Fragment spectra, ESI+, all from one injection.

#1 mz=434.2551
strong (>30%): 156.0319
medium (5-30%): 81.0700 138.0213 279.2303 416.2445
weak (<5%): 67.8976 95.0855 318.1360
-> Low-mass fragments fit 81.0700 C6H9+. Ranked ion formulas (unconfirmed): C24H37ClN3O2+, score 0.12. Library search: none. Elutes at 977 s.

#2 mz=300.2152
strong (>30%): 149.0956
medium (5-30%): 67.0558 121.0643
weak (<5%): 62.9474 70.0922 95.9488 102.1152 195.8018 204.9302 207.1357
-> Ranked ion formulas (unconfirmed): C16H30NO4+, score 0.69. If C16H30NO4+: main product ions: 149.0956 C10H13O+, 121.0643 C8H9O+. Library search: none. Elutes at 1025 s.

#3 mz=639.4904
strong (>30%): 106.0498 [C3H8NO3+] 145.0602 [C5H9N2O3+] 237.2204 [C16H29O+] 266.2470 [C17H32NO+]
medium (5-30%): 60.0448 [C2H6NO+] 66.9275 83.0857 [C6H11+] 294.2403 381.2726 399.2834 [C21H39N2O5+]
weak (<5%): 109.1011 [C8H13+] 163.0709 [C5H11N2O4+] 423.4912 [C30H63+] 434.9970
-> Ion C36H67N2O7+, likely [M+H]+ of C36H66N2O7; structure open. Likely class: Carboxylic acids and derivatives. Estimated probability 0.98. Elutes at 1026 s.
Possible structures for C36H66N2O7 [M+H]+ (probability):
- CC(C)CCCCCCCC=CCCC(=O)OC(CCCCCCCCCCC(C)C)CC(=O)NCC(=O)NC(CO)C(=O)O (30%)
- CCCCCC=CCCCCCCCC(=O)OC(CCCCCCCC)CCCCCCC(=O)NCC(=O)NC(CO)C(=O)O (11%)
- something else (59%)

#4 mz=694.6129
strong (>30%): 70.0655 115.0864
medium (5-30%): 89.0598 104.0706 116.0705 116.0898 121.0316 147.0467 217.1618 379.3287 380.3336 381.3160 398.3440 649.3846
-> Tentatively CCCCCCCCCC=CCCCCCCCCCC(=O)OC(CCCCCCCC)CCCCCCC(=O)NC(CCCN)C(=O)O or a related isomer (C42H80N2O5, [M+H]+). Likely class: Carboxylic acids and derivatives. The selected precursor is its M+1 isotope peak. Estimated probability 0.52. Elutes at 1057 s.

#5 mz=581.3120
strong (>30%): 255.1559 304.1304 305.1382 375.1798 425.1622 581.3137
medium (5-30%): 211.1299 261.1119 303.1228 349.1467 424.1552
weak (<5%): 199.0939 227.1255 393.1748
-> No formula scored well. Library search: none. Elutes at 1063 s.

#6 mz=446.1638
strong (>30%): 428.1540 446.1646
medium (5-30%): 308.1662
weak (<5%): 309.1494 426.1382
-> Losses from the precursor: H2O to 428.1540. Ranked ion formulas (unconfirmed): C22H29N3O3PS+, score 0.13. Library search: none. Elutes at 1074 s.

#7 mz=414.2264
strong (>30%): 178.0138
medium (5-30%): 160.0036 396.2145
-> Ranked ion formulas (unconfirmed): C19H37NNaO5S+, score 0.13. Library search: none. Elutes at 1074 s.

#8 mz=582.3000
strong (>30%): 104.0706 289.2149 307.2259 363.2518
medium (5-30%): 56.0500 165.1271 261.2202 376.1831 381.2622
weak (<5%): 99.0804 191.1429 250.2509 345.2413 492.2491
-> Low-mass fragments fit 165.1271 C11H17O+, 104.0706 C4H10NO2+. Ranked ion formulas (unconfirmed): C31H45NNaO8+, score 0.11. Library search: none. Elutes at 1075 s.

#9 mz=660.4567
strong (>30%): 184.0730 [C5H15NO4P+] 519.4371
medium (5-30%): 57.0703 [C4H9+] 66.9594 81.0701 [C6H9+] 83.0856 [C6H11+] 95.0858 [C7H11+] 97.0649 [C6H9O+] 109.1013 [C8H13+] 121.1009 [C9H13+] 123.1170 [C9H15+] 135.1165 [C10H15+] 149.1326 [C11H17+] 206.1314
-> Ion formula C35H67NO8P+; adduct and structure open. Likely class: Glycerophospholipids. Estimated probability 1.00. Elutes at 1076 s.

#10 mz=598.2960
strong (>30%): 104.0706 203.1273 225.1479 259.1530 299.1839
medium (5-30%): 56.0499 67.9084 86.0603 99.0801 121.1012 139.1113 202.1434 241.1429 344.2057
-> Low-mass fragments fit 139.1113 C9H15O+, 121.1012 C9H13+, 104.0706 C4H10NO2+, 99.0801 C6H11O+, 86.0603 C4H8NO+, 56.0499 C3H6N+. Ranked ion formulas (unconfirmed): C31H45NNaO9+, score 0.25. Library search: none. Elutes at 1077 s.

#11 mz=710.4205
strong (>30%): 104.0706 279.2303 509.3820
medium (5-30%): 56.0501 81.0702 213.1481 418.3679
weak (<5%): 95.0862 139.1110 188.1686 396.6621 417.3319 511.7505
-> Low-mass fragments fit 104.0706 C4H10NO2+, 81.0702 C6H9+. No formula scored well. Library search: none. Elutes at 1080 s.

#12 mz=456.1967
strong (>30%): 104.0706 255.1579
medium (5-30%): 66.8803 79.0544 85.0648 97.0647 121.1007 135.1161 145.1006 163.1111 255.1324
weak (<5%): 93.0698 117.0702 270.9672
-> Ranked ion formulas (unconfirmed): C23H31NNaO7+, score 0.57; C18H35NO10P+, score 0.34. Top candidate: [M+Na]+ of C23H31NO7. If C23H31NNaO7+: fragment formulas: 255.1579 C14H23O4+, 163.1111 C11H15O+, 145.1006 C11H13+, 135.1161 C10H15+, 121.1007 C9H13+, 104.0706 C4H10NO2+, 97.0647 C6H9O+, 93.0698 C7H9+, 85.0648 C5H9O+, 79.0544 C6H7+. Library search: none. Elutes at 1101 s.

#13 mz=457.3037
strong (>30%): 365.2418 [C20H33N2O4+ (loss of C7H8)] 457.3044 [C27H41N2O4+ (precursor)]
medium (5-30%): 72.0811 [C4H10N+] 91.0544 [C7H7+]
weak (<5%): 62.9104 67.0762 118.0145 163.9429 198.9541 201.7608 268.0271 322.7311 336.1164 343.3858
-> Ion formula probably C27H41N2O4+. Estimated probability 0.73. Elutes at 1127 s.

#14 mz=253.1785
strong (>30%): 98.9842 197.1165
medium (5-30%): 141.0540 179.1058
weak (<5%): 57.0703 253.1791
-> Ion C15H25O3+, likely [M+H]+ of C15H24O3; structure open. Some main peaks are unassigned, so the spectrum may be mixed. Elutes at 1128 s.

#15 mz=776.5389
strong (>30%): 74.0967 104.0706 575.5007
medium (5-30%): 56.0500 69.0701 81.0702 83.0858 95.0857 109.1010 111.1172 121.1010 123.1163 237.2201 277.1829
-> Low-mass fragments fit 123.1163 C9H15+, 121.1010 C9H13+, 111.1172 C8H15+, 109.1010 C8H13+, 104.0706 C4H10NO2+, 95.0857 C7H11+, 83.0858 C6H11+, 81.0702 C6H9+, 74.0967 C4H12N+, 69.0701 C5H9+, 56.0500 C3H6N+. No formula scored well. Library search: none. Elutes at 1132 s.

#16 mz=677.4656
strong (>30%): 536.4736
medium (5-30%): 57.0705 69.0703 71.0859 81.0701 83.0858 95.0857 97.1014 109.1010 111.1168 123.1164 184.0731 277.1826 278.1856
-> Low-mass fragments fit 123.1164 C9H15+, 111.1168 C8H15+, 109.1010 C8H13+, 97.1014 C7H13+, 95.0857 C7H11+, 83.0858 C6H11+, 81.0701 C6H9+, 71.0859 C5H11+, 69.0703 C5H9+. No formula scored well. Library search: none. Elutes at 1147 s.

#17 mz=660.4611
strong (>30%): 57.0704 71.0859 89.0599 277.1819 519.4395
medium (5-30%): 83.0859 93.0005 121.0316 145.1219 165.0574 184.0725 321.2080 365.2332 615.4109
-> Low-mass fragments fit 145.1219 C8H17O2+, 89.0599 C4H9O2+, 83.0859 C6H11+, 71.0859 C5H11+. No formula scored well. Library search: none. Elutes at 1147 s.

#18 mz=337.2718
strong (>30%): 67.0548 [C5H7+] 69.0701 [C5H9+] 81.0702 [C6H9+] 83.0856 [C6H11+] 95.0855 [C7H11+] 97.0647 [C6H9O+] 97.1015 [C7H13+] 109.1012 [C8H13+] 129.0542 [C6H9O3+] 337.2719 [C21H37O3+ (precursor)]
medium (5-30%): 55.0548 [C4H7+] 57.0340 [C3H5O+] 123.1166 [C9H15+] 133.1006 [C10H13+]
-> A weak lead: MG 18:2, C21H38O4, [M+H-H2O]+. Estimated probability 0.69. Elutes at 1148 s.

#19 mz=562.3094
strong (>30%): 120.9659 339.2877 459.2463 [C21H41NaO7P+ (loss of C4H9NO2)]
medium (5-30%): 95.0855 [C7H11+] 126.0523 [C4H9NNaO2+] 361.2693
weak (<5%): 69.0703 81.0700 [C6H9+] 224.0295 242.0260 265.2541 427.9672 507.4421 507.6162
-> A weak lead: PE 20:0;O, C25H50NO9P, [M+Na]+. Estimated probability 0.51. Elutes at 1154 s.

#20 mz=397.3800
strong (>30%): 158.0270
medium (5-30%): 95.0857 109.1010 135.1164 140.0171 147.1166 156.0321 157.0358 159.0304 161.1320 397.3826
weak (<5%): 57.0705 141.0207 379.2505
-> Ion formula probably C29H49+. This scan alone may not settle the call. Some main peaks are unassigned, so the spectrum may be mixed. Elutes at 1164 s.

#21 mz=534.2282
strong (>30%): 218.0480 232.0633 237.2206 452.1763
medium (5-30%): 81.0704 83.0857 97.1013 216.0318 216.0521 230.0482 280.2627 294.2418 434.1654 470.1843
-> Low-mass fragments fit 97.1013 C7H13+, 83.0857 C6H11+. No formula scored well. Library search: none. Elutes at 1165 s.

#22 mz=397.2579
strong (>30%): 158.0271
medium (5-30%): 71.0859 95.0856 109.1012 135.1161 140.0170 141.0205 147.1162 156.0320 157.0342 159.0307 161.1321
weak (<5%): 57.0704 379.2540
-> Low-mass fragments fit 161.1321 C12H17+, 147.1162 C11H15+, 135.1161 C10H15+, 109.1012 C8H13+, 95.0856 C7H11+, 71.0859 C5H11+. No formula scored well. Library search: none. Elutes at 1166 s.

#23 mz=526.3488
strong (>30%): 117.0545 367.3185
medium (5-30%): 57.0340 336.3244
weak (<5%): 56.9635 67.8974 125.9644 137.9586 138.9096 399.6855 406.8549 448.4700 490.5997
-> Low-mass fragments fit 117.0545 C5H9O3+, 57.0340 C3H5O+. No formula scored well. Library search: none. Elutes at 1172 s.

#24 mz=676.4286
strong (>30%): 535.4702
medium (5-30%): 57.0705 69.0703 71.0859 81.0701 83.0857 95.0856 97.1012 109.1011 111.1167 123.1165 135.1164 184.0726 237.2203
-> Low-mass fragments fit 135.1164 C10H15+, 123.1165 C9H15+, 111.1167 C8H15+, 109.1011 C8H13+, 97.1012 C7H13+, 95.0856 C7H11+, 83.0857 C6H11+, 81.0701 C6H9+, 71.0859 C5H11+, 69.0703 C5H9+. Ranked ion formulas (unconfirmed): C38H63NO7P+, score 0.18. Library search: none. Elutes at 1173 s.

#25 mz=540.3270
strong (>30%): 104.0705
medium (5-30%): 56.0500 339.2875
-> Ranked ion formulas (unconfirmed): C25H51NO9P+, score 0.79; C30H47NNaO6+, score 0.12. Top candidate: [M+H]+ of C25H50NO9P. If C25H51NO9P+: assigned ions: 339.2875 C21H39O3+, 104.0705 C4H10NO2+, 56.0500 C3H6N+. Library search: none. Elutes at 1184 s.

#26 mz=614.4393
strong (>30%): 280.2234 [C15H31NNaO2+] 339.1953 [C17H32NaO3S+] 356.2213 [C17H35NNaO3S+] 374.2322 [C17H37NNaO4S+] 398.2325 [C19H37NNaO4S+] 516.4739 [C32H63NNaO2+ (loss of H2O4S)] 596.4333
medium (5-30%): 82.0266 [C2H5NNaO+] 104.9617 [H2NaO3S+] 145.9878 [C2H5NNaO3S+] 262.2120 578.4160 614.4397 [C32H65NNaO6S+ (precursor)]
weak (<5%): 293.8935
-> Ion formula probably C32H65NNaO6S+. Estimated probability 0.54. Elutes at 1192 s.
Possible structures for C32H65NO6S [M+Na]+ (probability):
- CC(C)CCCCCCCCCCCC(O)C(CS(=O)(=O)O)NC(=O)C(O)CCCCCCCCCCC(C)C (19%)
- something else (81%)

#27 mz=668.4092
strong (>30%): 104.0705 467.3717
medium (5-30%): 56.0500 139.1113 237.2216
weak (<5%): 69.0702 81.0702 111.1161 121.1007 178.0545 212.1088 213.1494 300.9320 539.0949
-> Ranked ion formulas (unconfirmed): C32H63NO11P+, score 0.74. Top candidate: [M+H]+ of C32H62NO11P. If C32H63NO11P+: main product ions: 467.3717 C28H51O5+, 237.2216 C16H29O+, 139.1113 C9H15O+, 121.1007 C9H13+, 104.0705 C4H10NO2+, 69.0702 C5H9+, 56.0500 C3H6N+. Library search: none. Elutes at 1193 s.

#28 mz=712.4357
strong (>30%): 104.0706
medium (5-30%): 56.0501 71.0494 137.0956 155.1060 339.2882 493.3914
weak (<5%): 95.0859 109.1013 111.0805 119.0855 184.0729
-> Ranked ion formulas (unconfirmed): C34H67NO12P+, score 0.69; C39H63NNaO9+, score 0.11. Top candidate: [M+H]+ of C34H66NO12P. If C34H67NO12P+: fragments: 339.2882 C21H39O3+, 184.0729 C5H15NO4P+, 155.1060 C9H15O2+, 137.0956 C9H13O+, 109.1013 C8H13+, 104.0706 C4H10NO2+, 71.0494 C4H7O+, 56.0501 C3H6N+. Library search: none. Elutes at 1193 s.

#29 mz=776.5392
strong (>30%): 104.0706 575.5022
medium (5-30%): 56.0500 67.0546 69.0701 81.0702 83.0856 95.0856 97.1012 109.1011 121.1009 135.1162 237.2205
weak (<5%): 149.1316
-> Low-mass fragments fit 135.1162 C10H15+, 121.1009 C9H13+, 109.1011 C8H13+, 104.0706 C4H10NO2+, 97.1012 C7H13+, 95.0856 C7H11+, 83.0856 C6H11+, 81.0702 C6H9+, 69.0701 C5H9+, 67.0546 C5H7+, 56.0500 C3H6N+. No formula scored well. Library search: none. Elutes at 1207 s.

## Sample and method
Organism or sample type: Loktanella acticola
Instrument: Q Exactive Plus
Preparation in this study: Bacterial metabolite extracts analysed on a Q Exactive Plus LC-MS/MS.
Setting: Wadden Sea isolate
Material: bacterial metabolite extract
Data set: microbeMASST submission MPI Bremen
Keywords: Bacteria, Metabolite extract
